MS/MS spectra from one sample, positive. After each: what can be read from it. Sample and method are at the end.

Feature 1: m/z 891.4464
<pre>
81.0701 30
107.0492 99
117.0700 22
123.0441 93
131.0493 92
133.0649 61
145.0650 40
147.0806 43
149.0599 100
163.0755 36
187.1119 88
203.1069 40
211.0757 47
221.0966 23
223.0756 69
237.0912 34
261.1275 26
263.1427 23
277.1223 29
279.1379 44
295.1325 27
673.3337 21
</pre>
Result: By mass alone: 117.0700 C9H9+, 81.0701 C6H9+. Retention time: 324 s.

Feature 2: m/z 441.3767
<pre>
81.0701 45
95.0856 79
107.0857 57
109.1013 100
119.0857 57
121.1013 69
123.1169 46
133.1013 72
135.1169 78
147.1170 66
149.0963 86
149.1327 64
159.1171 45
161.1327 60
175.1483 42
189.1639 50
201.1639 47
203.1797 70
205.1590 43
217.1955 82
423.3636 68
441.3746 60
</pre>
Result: By mass alone: 147.1170 C11H15+, 109.1013 C8H13+, 95.0856 C7H11+. Retention time: 310 s.

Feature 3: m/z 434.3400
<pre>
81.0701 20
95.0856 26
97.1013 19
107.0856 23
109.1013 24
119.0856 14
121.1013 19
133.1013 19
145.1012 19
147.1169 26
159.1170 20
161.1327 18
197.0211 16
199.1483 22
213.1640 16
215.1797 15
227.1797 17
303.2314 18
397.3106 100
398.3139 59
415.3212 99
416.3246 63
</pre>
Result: By mass alone: 147.1169 C11H15+, 109.1013 C8H13+, 95.0856 C7H11+. Retention time: 310 s.

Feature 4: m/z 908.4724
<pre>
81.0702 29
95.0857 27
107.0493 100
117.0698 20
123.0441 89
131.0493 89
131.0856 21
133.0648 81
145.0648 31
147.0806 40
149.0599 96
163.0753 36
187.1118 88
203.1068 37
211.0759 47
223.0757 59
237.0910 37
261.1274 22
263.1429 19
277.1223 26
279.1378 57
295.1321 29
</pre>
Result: By mass alone: 131.0856 C10H11+, 95.0857 C7H11+, 81.0702 C6H9+. Retention time: 325 s.

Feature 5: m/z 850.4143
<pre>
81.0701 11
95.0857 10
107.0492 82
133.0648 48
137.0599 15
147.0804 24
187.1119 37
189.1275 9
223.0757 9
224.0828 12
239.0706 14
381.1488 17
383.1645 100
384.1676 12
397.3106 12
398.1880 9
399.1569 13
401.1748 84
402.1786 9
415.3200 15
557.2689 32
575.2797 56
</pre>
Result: By mass alone: 95.0857 C7H11+, 81.0701 C6H9+. Retention time: 314 s.

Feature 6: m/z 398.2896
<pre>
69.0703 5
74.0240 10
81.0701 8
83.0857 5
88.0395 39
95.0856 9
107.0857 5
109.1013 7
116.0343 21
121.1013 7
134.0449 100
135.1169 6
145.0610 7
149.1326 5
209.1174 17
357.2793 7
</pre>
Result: Peaks explained: 134.0449 C4H8NO4+, 116.0343 C4H6NO3+, 88.0395 C3H6NO2+. A weak lead: FA 18:1 amide of aspartic acid, C22H39NO5, [M+H]+. Retention time: 304 s.

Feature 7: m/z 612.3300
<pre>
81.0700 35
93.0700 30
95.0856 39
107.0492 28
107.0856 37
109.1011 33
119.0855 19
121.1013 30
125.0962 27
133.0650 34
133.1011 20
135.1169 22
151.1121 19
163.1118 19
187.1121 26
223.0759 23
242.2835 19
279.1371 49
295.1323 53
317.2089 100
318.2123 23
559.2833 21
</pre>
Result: Ion C38H46NO6+, likely [M+NH4]+ of C38H42O6; structure open. A better scan would help confirm this. Retention time: 316 s.

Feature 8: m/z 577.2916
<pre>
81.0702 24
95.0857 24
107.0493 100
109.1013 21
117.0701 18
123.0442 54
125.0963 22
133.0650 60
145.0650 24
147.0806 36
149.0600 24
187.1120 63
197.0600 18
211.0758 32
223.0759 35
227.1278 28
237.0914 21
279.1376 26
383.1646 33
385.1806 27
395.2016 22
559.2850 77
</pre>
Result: By mass alone: 109.1013 C8H13+, 95.0857 C7H11+, 81.0702 C6H9+. Retention time: 309 s.

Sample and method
Organism or sample type: Homo sapiens
MS platform: Q Exactive
Study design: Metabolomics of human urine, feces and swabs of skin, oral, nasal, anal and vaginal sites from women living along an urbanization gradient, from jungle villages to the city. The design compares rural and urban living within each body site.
Sample metadata: extract: ethanol-water (9:1); method: C18 positive ESI, Q Exactive; clinical group: healthy; material: feces
Project: Amerindians UrbanizationGradient
